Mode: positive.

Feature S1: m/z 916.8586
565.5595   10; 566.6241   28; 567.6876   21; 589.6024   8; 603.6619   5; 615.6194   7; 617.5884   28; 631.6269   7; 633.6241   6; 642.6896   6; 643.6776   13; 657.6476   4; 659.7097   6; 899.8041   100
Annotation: Tentative composition C59H112NO5+. The selected precursor is its M+2 isotope peak. tR 72.8 min.

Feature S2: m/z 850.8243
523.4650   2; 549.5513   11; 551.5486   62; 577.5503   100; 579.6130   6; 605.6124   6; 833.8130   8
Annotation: Tentative composition C54H108NO5+. A better scan would help confirm this. tR 72.6 min.

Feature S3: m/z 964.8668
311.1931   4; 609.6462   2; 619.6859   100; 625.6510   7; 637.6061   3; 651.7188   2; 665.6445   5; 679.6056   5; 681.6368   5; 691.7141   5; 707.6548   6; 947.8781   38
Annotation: Tentative composition C63H114NO5+. A better scan would help confirm this. tR 72.6 min.

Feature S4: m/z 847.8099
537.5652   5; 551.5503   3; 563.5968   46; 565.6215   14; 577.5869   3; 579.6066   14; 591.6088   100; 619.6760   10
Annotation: Tentative composition C55H107O5+. tR 72.9 min.
Peak formulas, by exact mass: 579.6066: C39H79O2+ | 591.6088: C40H79O2+ | 619.6760: C43H87O+

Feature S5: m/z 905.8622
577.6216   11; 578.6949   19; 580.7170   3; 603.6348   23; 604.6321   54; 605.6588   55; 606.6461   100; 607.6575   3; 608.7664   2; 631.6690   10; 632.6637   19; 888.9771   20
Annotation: Tentative composition C57H113N2O5+. A better scan would help confirm this. tR 72.9 min.

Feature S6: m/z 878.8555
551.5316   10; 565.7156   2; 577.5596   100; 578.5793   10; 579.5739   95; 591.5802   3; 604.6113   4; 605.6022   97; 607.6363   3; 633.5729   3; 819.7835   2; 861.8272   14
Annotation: Tentative composition C56H112NO5+. A better scan would help confirm this. tR 73.2 min.

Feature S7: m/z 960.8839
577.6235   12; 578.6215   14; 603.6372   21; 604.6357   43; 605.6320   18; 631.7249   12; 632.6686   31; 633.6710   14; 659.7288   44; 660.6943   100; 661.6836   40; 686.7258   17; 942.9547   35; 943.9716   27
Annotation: Composition C61H116NO6+; not identified further. The selected precursor is its M+2 isotope peak. tR 72.5 min.

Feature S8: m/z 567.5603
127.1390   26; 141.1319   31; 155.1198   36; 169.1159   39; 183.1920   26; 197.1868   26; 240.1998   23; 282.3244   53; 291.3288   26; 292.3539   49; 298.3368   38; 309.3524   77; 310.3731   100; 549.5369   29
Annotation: Tentative composition C39H71N2+. A better scan would help confirm this. Much of the strong signal is not assigned to this ion. tR 73.0 min.

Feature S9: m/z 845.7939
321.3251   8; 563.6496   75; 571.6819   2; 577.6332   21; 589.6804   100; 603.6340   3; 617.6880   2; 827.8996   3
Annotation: Tentative composition C55H105O5+. A better scan would help confirm this. tR 72.3 min.

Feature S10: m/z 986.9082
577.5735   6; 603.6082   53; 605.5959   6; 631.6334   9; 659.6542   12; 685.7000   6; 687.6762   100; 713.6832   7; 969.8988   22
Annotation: Composition C63H120NO6+; not identified further. A better scan would help confirm this. tR 73.0 min.

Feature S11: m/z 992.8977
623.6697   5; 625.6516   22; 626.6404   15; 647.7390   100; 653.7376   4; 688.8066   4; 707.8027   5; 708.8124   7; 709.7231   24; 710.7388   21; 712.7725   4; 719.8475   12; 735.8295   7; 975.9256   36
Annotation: Tentative composition C65H118NO5+. tR 73.2 min.

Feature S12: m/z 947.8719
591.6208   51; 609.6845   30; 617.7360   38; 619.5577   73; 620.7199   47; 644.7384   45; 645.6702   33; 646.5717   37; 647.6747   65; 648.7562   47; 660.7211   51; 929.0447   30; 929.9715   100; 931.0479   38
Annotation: Tentative composition C59H115N2O6+. Another ion of the same compound would help confirm this. tR 72.5 min.

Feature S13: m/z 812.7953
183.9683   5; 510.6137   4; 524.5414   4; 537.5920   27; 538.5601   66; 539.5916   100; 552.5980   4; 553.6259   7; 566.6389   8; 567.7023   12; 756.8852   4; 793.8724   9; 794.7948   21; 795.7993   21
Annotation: Tentative composition C51H104NO5+. The selected precursor is its M+2 isotope peak. tR 72.3 min.

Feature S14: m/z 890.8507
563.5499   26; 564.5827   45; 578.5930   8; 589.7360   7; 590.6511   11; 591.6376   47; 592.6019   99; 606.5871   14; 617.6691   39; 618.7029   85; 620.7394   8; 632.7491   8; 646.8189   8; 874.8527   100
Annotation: Tentative composition C57H112NO5+. tR 72.8 min.

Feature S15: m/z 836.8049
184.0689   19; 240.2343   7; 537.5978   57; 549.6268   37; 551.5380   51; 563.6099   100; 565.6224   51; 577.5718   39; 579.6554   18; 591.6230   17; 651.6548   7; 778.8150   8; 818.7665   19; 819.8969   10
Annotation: Tentative composition C53H106NO5+. tR 72.8 min.
Peak formulas, by exact mass: 537.5978: C37H77O+ | 551.5380: C36H71O3+ | 563.6099: C39H79O+

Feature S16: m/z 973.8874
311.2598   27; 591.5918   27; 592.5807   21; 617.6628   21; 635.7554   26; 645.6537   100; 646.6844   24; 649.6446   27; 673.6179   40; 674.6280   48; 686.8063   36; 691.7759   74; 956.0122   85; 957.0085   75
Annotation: Tentative composition C61H117N2O6+. Another ion of the same compound would help confirm this. tR 72.6 min.

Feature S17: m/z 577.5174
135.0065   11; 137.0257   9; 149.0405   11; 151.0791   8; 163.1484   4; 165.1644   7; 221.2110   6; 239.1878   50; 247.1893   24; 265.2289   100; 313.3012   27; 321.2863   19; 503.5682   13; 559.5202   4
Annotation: Tentative composition C37H69O4+. A better scan would help confirm this. Much of the strong signal is not assigned to this ion. tR 72.5 min.

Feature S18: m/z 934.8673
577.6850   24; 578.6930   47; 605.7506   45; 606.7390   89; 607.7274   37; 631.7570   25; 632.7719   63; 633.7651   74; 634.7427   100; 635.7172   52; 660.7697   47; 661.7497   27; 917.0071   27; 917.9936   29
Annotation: Tentative composition C59H114NO6+. The selected precursor is its M+2 isotope peak. tR 72.4 min.

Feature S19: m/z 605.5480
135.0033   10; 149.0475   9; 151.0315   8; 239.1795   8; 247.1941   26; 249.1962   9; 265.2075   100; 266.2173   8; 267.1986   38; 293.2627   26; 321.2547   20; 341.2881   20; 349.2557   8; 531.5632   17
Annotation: Composition C39H73O4+; not identified further. A better scan would help confirm this. Much of the strong signal is not assigned to this ion. tR 72.5 min.

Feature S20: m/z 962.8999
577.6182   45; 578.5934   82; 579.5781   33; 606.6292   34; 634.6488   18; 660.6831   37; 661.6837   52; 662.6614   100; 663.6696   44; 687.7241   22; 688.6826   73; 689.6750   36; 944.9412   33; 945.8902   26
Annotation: Composition C61H118NO6+; not identified further. The selected precursor is its M+2 isotope peak. tR 73.0 min.

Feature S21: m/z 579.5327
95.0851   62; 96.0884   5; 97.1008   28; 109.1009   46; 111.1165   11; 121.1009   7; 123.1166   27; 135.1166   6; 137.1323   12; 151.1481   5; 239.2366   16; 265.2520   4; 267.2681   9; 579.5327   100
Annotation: Tentative composition C37H71O4+. tR 72.9 min.
Peak formulas, by exact mass: 95.0851: C7H11+ | 97.1008: C7H13+ | 109.1009: C8H13+ | 111.1165: C8H15+ | 121.1009: C9H13+ | 123.1166: C9H15+ | 135.1166: C10H15+ | 137.1323: C10H17+ | 151.1481: C11H19+ | 239.2366: C16H31O+ | 265.2520: C18H33O+ | 267.2681: C18H35O+ | 579.5327: C37H71O4+ (precursor)

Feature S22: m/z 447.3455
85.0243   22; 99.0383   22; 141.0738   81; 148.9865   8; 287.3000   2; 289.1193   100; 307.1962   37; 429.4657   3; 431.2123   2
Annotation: Tentative composition C28H47O4+. A better scan would help confirm this. Much of the strong signal is not assigned to this ion. tR 73.2 min.

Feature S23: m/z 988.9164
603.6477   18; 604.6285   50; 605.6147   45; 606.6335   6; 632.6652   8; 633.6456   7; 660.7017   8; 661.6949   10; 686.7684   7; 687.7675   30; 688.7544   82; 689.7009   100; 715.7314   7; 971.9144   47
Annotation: Tentative composition C63H120NO6+. The selected precursor is its M+2 isotope peak. tR 73.0 min.

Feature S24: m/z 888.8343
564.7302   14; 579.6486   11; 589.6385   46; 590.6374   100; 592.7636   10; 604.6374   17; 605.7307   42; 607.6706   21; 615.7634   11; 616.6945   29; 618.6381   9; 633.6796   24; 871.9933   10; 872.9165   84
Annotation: Tentative composition C57H110NO5+. A better scan would help confirm this. tR 72.4 min.

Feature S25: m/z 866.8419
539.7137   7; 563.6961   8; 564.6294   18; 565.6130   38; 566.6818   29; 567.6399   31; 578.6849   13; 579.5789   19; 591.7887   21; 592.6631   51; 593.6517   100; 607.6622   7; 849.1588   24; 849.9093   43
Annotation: Tentative composition C55H110NO5+. The selected precursor is its M+2 isotope peak. tR 72.9 min.

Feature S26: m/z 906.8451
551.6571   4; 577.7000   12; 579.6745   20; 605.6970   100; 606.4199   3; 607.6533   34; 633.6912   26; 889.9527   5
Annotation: Tentative composition C57H112NO6+. A better scan would help confirm this. tR 72.4 min.
Peak formulas, by exact mass: 605.6970: C43H89+ | 633.6912: C44H89O+

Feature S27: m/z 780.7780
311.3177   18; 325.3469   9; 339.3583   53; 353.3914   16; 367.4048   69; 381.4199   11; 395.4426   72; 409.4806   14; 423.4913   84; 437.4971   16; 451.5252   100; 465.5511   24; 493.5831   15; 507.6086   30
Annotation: Tentative composition C50H102NO4+. A better scan would help confirm this. tR 73.1 min.

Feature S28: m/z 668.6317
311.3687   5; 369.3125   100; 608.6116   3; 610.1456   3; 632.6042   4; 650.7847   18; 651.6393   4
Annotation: Composition C45H82NO2+; not identified further. A better scan would help confirm this. tR 73.2 min.

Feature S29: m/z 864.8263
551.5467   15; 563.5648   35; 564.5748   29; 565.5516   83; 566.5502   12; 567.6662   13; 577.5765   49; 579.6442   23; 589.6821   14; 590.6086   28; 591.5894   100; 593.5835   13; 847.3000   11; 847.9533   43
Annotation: Tentative composition C55H108NO5+. The selected precursor is its M+2 isotope peak. tR 72.5 min.

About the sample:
Organism or sample type: Homo sapiens
Instrument: LTQ Orbitrap Velos
Study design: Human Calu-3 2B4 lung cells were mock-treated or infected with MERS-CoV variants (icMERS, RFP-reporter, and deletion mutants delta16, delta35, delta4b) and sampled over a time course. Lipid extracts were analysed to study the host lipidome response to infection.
Sample: time: 3 hours; method: lipidomics, positive mode; treatment: icMERS-CoV infection; material: Calu-3 2B4 cells
Title: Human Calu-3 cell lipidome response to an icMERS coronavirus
